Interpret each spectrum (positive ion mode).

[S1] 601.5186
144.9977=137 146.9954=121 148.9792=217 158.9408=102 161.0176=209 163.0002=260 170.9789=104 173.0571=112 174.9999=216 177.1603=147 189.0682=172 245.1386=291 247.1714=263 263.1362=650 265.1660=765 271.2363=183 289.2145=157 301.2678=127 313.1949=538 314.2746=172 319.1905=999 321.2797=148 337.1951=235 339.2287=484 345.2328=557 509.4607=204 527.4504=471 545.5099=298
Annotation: Ion formula probably C39H69O4+. Observed at 19.7 min.

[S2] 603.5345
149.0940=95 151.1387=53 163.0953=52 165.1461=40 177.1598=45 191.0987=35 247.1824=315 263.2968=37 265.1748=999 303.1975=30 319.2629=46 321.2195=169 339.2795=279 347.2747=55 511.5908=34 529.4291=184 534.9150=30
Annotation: Ion formula probably C39H71O4+. Much of the strong signal is not assigned to this ion. Observed at 28.8 min.

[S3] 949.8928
311.1408=74 577.5154=651 578.4594=866 579.5583=79 591.4979=101 592.6686=301 604.4927=53 605.6166=127 606.6562=427[C41H84NO+] 615.5075=48 620.6047=119 633.6605=196 645.3953=66 647.3604=82 648.6329=149[C42H82NO3+] 649.6882=612[C44H89O2+] 650.6639=999 661.5035=49 662.6772=48[C44H88NO2+] 665.6869=55 667.7336=158 675.5680=507 676.6241=852[C43H82NO4+] 881.9618=46 931.9943=136 932.4971=178 933.0427=49
Annotation: Ion formula probably C59H117N2O6+. Another ion of the same compound would help confirm this. Observed at 27.4 min.

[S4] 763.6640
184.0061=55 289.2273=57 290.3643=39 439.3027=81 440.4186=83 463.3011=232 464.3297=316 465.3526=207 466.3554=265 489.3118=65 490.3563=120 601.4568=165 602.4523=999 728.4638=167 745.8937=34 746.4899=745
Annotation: Ion formula probably C47H88NO6+. What was isolated is the M+1 isotope of that ion. Observed at 19.8 min.

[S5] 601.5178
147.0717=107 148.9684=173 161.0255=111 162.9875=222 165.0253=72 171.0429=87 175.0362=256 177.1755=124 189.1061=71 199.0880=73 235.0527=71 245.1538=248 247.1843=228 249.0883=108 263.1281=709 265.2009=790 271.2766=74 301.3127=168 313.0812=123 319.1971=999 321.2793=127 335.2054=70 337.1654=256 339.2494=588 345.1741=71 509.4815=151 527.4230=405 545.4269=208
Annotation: Ion formula probably C39H69O4+. Much of the strong signal is not assigned to this ion. Observed at 23.7 min.

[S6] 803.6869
265.0915=193 401.2727=51 447.4546=48[C31H59O+] 453.3560=243[C27H49O5+] 455.4061=112[C28H55O4+] 465.5455=56 491.5455=50 495.4546=56 519.5107=126[C35H67O2+] 522.3636=63 533.4595=177[C34H61O4+] 575.5336=999[C33H71N2O5+] 757.6187=462 775.7319=420 785.6790=125[C49H89N2O5+ (H2O lost)]
Annotation: Ion formula probably C49H91N2O6+. Another ion of the same compound would help confirm this. Observed at 19.7 min.

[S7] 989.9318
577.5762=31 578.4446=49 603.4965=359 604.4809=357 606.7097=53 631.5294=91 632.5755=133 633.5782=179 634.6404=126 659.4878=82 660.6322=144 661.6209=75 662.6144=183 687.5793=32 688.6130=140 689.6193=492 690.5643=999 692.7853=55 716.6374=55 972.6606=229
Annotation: Ion formula probably C63H122NO6+. What was isolated is the M+1 isotope of that ion. Observed at 28.7 min.

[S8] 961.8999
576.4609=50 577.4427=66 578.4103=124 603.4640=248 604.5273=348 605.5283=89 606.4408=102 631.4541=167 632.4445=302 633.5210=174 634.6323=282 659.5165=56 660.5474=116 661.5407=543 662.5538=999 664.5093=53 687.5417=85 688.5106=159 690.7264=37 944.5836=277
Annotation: Ion formula probably C61H118NO6+. What was isolated is the M+1 isotope of that ion. Observed at 27.4 min.

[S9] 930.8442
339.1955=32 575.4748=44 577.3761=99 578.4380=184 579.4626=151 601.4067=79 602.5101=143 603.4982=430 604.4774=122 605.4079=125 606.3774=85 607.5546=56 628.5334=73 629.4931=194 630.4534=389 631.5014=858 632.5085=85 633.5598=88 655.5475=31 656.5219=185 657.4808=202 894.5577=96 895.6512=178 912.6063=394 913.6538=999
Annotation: Ion formula probably C59H112NO6+. Much of the strong signal is not assigned to this ion. Observed at 24.6 min.

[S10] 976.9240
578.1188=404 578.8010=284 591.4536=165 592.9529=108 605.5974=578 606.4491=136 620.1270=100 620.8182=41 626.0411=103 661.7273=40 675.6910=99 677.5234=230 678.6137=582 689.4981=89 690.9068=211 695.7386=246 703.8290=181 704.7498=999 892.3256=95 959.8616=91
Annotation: Ion formula probably C62H122NO6+. Observed at 28.9 min.

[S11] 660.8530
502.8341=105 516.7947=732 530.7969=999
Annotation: Reads as inorganic or metal-containing ion. Observed at 31.6 min.

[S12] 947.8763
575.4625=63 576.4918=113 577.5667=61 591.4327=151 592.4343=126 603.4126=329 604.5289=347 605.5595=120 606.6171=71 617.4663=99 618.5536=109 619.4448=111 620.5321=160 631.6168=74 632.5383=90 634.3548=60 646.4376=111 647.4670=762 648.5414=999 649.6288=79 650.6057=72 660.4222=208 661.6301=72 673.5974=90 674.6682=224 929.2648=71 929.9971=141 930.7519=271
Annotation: Ion formula probably C59H115N2O6+. Another ion of the same compound would help confirm this. Much of the strong signal is not assigned to this ion. Observed at 26.7 min.

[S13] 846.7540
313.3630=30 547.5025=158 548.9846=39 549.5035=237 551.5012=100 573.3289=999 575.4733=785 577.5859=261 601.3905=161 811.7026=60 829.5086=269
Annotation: Ion formula probably C53H100NO6+. A better scan would help confirm this. Much of the strong signal is not assigned to this ion. Observed at 23.1 min.

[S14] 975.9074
578.5529=59[C37H72NO3+] 579.5669=66[C38H75O3+] 592.5910=32 603.5066=182 604.5190=254 607.5937=94 631.6264=46 632.4240=96 633.6112=44 634.5391=41[C39H72NO5+] 635.5905=52 645.4939=61 647.2750=40 647.7991=60 648.5842=100 660.5820=47 662.6409=37 663.6375=31 674.7348=53 675.5477=425 676.6296=999[C43H82NO4+] 678.7205=110 688.5260=34 701.6205=76 702.6844=58 929.6981=256 947.5327=60 958.7697=175
Annotation: Ion formula probably C61H119N2O6+. Another ion of the same compound would help confirm this. Observed at 27.4 min.

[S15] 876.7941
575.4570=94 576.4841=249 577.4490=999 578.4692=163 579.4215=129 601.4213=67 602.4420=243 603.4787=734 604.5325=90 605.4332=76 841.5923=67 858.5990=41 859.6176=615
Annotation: Ion formula probably C55H104NO6+. What was isolated is the M+2 isotope of that ion. Observed at 22.6 min.

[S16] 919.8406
453.4458=179 577.6240=162[C40H81O+] 578.5671=675 591.5455=33 592.4944=810[C36H66NO5+] 594.0513=112 603.6327=168 606.5803=178[C39H76NO3+] 614.2728=34 619.3635=191 620.7582=339 621.5490=360[C39H73O5+] 622.6277=503 623.5071=125 625.1818=36 633.4951=107 634.4662=471 636.7809=123 639.6356=367[C40H83N2O3+] 647.4506=135 647.9638=221 648.7590=999 675.7790=84[C48H99+] 679.5884=72[C42H79O6+] 836.5455=42 874.6364=31 904.8176=214
Annotation: Ion formula probably C57H111N2O6+. Another ion of the same compound would help confirm this. Observed at 26.5 min.

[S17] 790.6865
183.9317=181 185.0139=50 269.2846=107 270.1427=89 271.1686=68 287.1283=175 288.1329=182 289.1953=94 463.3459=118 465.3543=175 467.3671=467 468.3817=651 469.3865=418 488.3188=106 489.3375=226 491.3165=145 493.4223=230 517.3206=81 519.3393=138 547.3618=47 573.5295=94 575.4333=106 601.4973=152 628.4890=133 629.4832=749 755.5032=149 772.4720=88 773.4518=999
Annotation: Ion formula probably C49H92NO6+. A better scan would help confirm this. Much of the strong signal is not assigned to this ion. Observed at 20.3 min.

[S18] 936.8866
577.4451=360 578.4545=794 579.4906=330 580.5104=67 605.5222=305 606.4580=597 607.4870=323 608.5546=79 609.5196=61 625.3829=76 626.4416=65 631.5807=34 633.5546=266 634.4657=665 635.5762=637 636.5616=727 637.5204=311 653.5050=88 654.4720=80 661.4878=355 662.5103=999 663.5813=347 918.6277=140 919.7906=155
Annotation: Ion formula probably C59H116NO6+. What was isolated is the M+2 isotope of that ion. Observed at 26.8 min.

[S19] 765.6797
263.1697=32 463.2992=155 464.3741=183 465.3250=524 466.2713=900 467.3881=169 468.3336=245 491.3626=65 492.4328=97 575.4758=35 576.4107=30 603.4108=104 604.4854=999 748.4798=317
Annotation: Ion formula probably C47H90NO6+. What was isolated is the M+1 isotope of that ion. Observed at 20.3 min.

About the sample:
Species: Mus musculus
MS platform: LTQ-FT Thermo Scientific
Preparation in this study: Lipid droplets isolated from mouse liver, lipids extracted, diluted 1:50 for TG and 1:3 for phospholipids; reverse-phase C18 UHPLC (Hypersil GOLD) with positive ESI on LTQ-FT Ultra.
Sample: method: phospholipid positive mode LC-MS, FT-ICR; treatment: fed high-fat diet; material: hepatocyte lipid droplets; genotype: wild type
Title: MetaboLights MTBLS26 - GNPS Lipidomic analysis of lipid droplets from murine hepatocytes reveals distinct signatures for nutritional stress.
